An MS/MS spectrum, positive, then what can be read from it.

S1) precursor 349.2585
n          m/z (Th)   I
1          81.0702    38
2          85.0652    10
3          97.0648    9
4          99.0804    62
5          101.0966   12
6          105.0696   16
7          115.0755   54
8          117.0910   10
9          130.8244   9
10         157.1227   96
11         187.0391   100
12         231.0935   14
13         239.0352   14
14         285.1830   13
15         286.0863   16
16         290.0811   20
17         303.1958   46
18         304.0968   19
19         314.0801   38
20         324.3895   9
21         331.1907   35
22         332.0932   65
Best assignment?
Ion formula probably C18H37O6+. tR 4.1 min.

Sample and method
Organism: Amycolatopsis
Instrument: Q-Exactive
Preparation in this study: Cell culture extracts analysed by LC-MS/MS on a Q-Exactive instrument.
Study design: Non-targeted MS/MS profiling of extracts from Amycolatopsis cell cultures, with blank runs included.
This injection: method: Q-Exactive LC-MS/MS; material: cell culture extract
Data set: Amycolatopsis Extracts
Tags: Amycolatopsis, LC-MS/MS, extracts
